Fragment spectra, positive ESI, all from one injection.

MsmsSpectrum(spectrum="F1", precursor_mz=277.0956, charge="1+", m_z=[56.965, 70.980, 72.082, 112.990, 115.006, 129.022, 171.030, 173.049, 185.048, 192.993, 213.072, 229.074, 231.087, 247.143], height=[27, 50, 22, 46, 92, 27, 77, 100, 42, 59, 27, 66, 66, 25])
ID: Low-mass fragments fit 72.082 C4H10N+. Candidate ion formulas, none certain: C9H17N4O4S+ (66% of fragment height).

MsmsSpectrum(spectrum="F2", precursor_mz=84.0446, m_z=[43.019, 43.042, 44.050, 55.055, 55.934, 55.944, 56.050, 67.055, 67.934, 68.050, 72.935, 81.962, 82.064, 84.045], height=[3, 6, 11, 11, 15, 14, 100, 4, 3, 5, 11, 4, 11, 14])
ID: Mass differences fit CO to 56.050. Low-mass fragments fit 68.050 C4H6N+, 56.050 C3H6N+, 44.050 C2H6N+. Candidate ion formulas, none certain: C4H6NO+ (39% of fragment height).

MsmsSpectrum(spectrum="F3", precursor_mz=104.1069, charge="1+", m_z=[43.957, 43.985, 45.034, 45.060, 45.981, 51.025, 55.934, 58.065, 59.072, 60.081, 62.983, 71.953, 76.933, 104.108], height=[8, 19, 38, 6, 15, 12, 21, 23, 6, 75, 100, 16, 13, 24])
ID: Mass differences fit C2H6O to 58.065, C3H9N to 45.034. Fragments: 60.081 C3H10N+, 58.065 C3H8N+, 45.034 C2H5O+. The ion is C5H14NO+. Some main peaks are unassigned, so the spectrum may be mixed.

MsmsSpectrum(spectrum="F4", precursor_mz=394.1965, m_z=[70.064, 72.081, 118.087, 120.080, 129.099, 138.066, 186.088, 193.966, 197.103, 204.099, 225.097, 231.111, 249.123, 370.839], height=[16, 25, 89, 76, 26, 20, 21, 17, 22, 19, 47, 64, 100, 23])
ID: [M+H]+ of C19H27N3O6; a weak lead is Glu-Phe-Val, CC(C)C(NC(=O)C(Cc1ccccc1)NC(=O)C(N)CCC(=O)O)C(=O)O or something close to it. (p = 0.64).
Possible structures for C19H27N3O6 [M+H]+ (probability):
- Glu-Phe-Val, CC(C)C(NC(=O)C(Cc1ccccc1)NC(=O)C(N)CCC(=O)O)C(=O)O, p=0.64
- Glu-Val-Phe, CC(C)C(NC(=O)C(N)CCC(=O)O)C(=O)NC(Cc1ccccc1)C(=O)O, p=0.03
- Phe-Glu-Val, CC(C)C(NC(=O)C(CCC(=O)O)NC(=O)C(N)Cc1ccccc1)C(=O)O, p=0.03
- none of these, p=0.30

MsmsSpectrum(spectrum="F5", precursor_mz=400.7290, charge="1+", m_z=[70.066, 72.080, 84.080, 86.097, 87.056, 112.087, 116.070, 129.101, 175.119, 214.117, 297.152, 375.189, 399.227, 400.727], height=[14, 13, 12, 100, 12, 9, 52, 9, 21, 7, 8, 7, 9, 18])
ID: Low-mass fragments fit 116.070 C5H10NO2+, 87.056 C3H7N2O+, 86.097 C5H12N+, 84.080 C5H10N+, 72.080 C4H10N+, 70.066 C4H8N+. Commonly read as 86.097 (leucine or isoleucine immonium), though other structures fit.

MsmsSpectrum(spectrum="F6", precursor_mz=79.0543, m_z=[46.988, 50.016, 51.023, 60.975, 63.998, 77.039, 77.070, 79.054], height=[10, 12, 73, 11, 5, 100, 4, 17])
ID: Mass differences fit C2H4 to 51.023. Best ion formula, uncertain: C6H7+.

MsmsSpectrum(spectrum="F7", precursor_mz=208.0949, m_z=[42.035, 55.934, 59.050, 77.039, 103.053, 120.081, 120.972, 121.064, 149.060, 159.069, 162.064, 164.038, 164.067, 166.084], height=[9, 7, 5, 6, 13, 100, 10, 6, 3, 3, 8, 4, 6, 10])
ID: Mass differences fit C2H2O to 166.084. Best ion formula, uncertain: C11H14NO3+. This spectrum alone may not be enough to confirm it. (p = 0.60).
Possible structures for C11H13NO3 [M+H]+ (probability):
- N-acetylphenylalanine, CC(=O)NC(Cc1ccccc1)C(=O)O, p=0.10
- none of these, p=0.90

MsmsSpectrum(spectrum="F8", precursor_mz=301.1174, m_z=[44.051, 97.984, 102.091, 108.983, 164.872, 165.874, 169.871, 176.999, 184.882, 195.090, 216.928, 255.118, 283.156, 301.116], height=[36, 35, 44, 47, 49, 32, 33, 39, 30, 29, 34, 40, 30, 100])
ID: Unassigned.

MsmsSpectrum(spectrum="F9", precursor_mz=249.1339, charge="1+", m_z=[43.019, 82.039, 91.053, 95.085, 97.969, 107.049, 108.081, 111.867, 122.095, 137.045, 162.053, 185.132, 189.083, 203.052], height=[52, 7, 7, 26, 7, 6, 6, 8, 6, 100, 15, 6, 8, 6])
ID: Candidate ion formulas, none certain: C12H17N4O2+ (63% of fragment height). If C12H17N4O2+: fragments: 137.045 C5H5N4O+, 95.085 C7H11+, 43.019 C2H3O+.

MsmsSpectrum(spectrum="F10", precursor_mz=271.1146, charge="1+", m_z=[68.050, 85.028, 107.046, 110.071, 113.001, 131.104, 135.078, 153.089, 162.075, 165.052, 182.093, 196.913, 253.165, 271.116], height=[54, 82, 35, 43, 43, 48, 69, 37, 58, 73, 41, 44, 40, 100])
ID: Low-mass fragments fit 85.028 C4H5O2+, 68.050 C4H6N+.

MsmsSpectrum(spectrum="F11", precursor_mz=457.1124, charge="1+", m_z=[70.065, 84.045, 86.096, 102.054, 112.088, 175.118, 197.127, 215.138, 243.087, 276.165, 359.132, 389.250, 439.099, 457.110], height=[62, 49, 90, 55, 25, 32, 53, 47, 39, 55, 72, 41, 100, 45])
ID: Main product ions: 439.099 C17H20N4O8P+, 197.127 C10H17N2O2+, 102.054 C4H8NO2+, 86.096 C5H12N+, 84.045 C4H6NO+, 70.065 C4H8N+. [M+H]+ of C17H21N4O9P; best candidate, uncertain: flavin mononucleotide, Cc1cc2nc3c(O)nc(=O)nc-3n(CC(O)C(O)C(O)COP(=O)(O)O)c2cc1C. (p = 0.56).
Possible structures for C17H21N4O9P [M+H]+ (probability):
- flavin mononucleotide, Cc1cc2nc3c(O)nc(=O)nc-3n(CC(O)C(O)C(O)COP(=O)(O)O)c2cc1C, p=0.56
- Cc1ccc2c(nc3c(=O)[nH]c(=O)nc-3n2CC(O)C(O)C(O)COP(=O)(O)O)c1C, p=0.09
- Cc1cc2nc3c(=O)[nH]c(=O)nc-3n(CC(O)C(OP(=O)(O)O)C(O)CO)c2cc1C, p=0.06
- Cc1cc2nc3c(=O)[nH]c(=O)nc-3n(CC(O)C(O)C(CO)OP(=O)(O)O)c2cc1C, p=0.05
- none of these, p=0.24

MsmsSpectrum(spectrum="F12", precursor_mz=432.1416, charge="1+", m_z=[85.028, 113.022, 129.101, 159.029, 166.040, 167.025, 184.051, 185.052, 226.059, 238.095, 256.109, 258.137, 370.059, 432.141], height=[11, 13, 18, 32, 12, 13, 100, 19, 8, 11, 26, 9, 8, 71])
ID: Mass differences fit C6H8O6 to 256.109. Best ion formula, uncertain: C19H27ClNO8+. (p = 0.54).

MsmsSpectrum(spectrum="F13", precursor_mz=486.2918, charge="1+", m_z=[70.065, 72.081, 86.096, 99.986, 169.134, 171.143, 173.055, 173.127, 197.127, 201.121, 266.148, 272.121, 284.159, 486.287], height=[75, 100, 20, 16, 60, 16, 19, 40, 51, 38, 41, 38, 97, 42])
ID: Main product ions: 284.159 C13H22N3O4+, 169.134 C9H17N2O+, 72.081 C4H10N+, 70.065 C4H8N+. Best ion formula, uncertain: C22H40N5O7+. (p = 0.57).

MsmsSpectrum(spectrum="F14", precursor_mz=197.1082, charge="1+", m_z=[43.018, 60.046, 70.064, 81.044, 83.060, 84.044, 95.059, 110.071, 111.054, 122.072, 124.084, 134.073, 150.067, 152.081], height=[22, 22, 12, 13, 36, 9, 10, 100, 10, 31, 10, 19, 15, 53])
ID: Low-mass fragments fit 70.064 C4H8N+.

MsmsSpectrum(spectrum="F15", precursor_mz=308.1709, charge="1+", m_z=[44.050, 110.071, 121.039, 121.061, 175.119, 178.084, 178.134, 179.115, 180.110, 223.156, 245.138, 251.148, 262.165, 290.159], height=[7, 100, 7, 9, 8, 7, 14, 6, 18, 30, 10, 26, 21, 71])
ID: Mass differences fit H2O to 290.159, CH2O2 to 262.165. Main product ions: 290.159 C14H20N5O2+, 262.165 C13H20N5O+, 251.148 C12H19N4O2+, 223.156 C11H19N4O+, 178.134 C10H16N3+, 110.071 C5H8N3+. Ion C14H22N5O3+, likely [M+H]+ of C14H21N5O3; structure open. Likely class: Carboxylic acids and derivatives. (p = 0.90).
Possible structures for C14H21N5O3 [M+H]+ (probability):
- CC(C)CC1NC(=O)CNC(=O)C(Cc2cnc[nH]2)NC1=O (in silico), p=0.11
- CC(C)CC1NC(=O)C(Cc2cnc[nH]2)NC(=O)CNC1=O (in silico), p=0.09
- none of these, p=0.80

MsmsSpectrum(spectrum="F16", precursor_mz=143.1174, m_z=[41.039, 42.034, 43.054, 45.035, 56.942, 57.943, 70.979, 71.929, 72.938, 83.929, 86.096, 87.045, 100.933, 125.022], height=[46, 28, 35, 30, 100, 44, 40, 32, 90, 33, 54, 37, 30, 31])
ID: Best ion formula, uncertain: C7H15N2O+. Some main peaks are unassigned, so the spectrum may be mixed.

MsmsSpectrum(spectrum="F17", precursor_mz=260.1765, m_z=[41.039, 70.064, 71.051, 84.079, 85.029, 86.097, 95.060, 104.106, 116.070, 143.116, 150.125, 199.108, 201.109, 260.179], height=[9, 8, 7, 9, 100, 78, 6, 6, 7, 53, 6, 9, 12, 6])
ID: Low-mass fragments fit 104.106 C5H14NO+, 95.060 C5H7N2+, 86.097 C5H12N+, 84.079 C5H10N+, 70.064 C4H8N+, 41.039 C3H5+. Commonly read as 86.097 (leucine or isoleucine immonium), though other structures fit.

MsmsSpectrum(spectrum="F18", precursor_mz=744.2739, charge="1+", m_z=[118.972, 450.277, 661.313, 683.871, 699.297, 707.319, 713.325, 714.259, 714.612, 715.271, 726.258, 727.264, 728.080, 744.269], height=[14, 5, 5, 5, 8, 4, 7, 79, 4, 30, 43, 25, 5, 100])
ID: Assigned ions: 726.258 C52H32N5+, 714.259 C51H32N5+. Best ion formula, uncertain: C52H34N5O+. (p = 0.54).

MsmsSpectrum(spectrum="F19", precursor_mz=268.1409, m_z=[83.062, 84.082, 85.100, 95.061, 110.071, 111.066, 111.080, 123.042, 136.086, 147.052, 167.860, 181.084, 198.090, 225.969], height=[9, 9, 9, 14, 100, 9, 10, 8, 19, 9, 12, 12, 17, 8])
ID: Low-mass fragments fit 95.061 C5H7N2+, 85.100 C6H13+. Candidate ion formulas, none certain: C11H18N5O3+ (70% of fragment height).

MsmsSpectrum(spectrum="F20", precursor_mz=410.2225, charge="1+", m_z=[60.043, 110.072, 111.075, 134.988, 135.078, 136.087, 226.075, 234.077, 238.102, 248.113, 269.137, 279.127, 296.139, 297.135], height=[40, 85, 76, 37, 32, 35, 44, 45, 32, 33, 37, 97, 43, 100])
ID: Low-mass fragments fit 60.043 C2H6NO+.

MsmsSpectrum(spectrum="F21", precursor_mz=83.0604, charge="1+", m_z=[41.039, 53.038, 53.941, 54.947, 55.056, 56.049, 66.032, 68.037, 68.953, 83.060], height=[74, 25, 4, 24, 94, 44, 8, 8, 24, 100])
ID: Mass differences fit HCN to 56.049. Low-mass fragments fit 56.049 C3H6N+, 53.038 C4H5+, 41.039 C3H5+.

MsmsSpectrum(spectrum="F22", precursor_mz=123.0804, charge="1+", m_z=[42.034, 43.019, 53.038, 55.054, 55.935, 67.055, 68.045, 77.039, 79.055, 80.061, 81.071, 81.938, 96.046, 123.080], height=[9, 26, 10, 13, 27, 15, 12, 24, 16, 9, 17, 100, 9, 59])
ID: Mass differences fit C2H2O to 81.071, C2H6O to 77.039. Ion C8H11O+, likely [M+H]+ of C8H10O; structure open.

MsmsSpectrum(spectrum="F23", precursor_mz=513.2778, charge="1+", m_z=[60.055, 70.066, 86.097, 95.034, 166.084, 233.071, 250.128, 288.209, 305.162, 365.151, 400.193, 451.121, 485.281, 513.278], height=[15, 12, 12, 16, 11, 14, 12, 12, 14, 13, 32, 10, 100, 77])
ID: Mass differences fit CO to 485.281. Low-mass fragments fit 95.034 C3H3N4+, 86.097 C5H12N+, 70.066 C4H8N+.

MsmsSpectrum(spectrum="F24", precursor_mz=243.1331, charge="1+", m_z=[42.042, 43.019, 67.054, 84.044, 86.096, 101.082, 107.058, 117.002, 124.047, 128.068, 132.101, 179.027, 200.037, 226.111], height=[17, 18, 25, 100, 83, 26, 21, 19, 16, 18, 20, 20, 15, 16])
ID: Peaks explained: 86.096 C5H12N+, 84.044 C4H6NO+. Ion C11H19N2O4+, likely [M+H]+ of C11H18N2O4; structure open. Likely class: Carboxylic acids and derivatives. (p = 0.77).

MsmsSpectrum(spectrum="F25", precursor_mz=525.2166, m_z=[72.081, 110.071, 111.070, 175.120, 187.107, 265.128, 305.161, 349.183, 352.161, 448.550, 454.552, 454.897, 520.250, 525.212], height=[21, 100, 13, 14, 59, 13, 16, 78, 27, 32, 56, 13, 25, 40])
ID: Mass differences fit C6H8O6 to 349.183. Low-mass fragments fit 72.081 C4H10N+.

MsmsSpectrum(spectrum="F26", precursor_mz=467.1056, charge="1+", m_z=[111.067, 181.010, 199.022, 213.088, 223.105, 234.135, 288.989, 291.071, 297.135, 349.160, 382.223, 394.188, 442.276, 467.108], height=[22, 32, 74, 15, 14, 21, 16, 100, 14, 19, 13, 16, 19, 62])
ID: Best ion formula, uncertain: C21H20N2NaO9+. (p = 0.57).
Possible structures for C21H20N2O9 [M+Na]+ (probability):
- O=C1NC(=O)C(c2ccccc2)(c2ccc(OC3OC(C(=O)O)C(O)C(O)C3O)cc2)N1, p=0.45
- none of these, p=0.55

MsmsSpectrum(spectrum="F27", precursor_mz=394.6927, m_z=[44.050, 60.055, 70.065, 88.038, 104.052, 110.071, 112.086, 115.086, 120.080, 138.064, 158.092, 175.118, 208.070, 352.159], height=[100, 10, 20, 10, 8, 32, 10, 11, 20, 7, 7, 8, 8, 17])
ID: Low-mass fragments fit 115.086 C5H11N2O+, 88.038 C3H6NO2+, 70.065 C4H8N+, 44.050 C2H6N+. Commonly read as 70.065 (proline immonium), though other structures fit.

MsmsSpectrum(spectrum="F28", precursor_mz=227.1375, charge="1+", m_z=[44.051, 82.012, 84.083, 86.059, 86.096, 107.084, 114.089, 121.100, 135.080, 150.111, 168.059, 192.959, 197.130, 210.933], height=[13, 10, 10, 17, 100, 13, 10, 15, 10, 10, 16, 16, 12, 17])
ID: Best ion formula, uncertain: C11H19N2O3+. A better scan would help confirm this. (p = 0.80).

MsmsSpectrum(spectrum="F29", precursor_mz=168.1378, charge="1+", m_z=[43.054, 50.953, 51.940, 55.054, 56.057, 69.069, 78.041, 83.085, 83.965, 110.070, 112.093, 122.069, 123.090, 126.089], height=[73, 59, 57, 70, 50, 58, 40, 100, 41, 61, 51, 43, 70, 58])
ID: Fragment formulas: 83.085 C6H11+, 55.054 C4H7+, 43.054 C3H7+. The ion is C10H18NO+. Some main peaks are unassigned, so the spectrum may be mixed.

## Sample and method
Sample origin: Homo sapiens
Acquired on: 6545 Q-TOF LC/MS
Data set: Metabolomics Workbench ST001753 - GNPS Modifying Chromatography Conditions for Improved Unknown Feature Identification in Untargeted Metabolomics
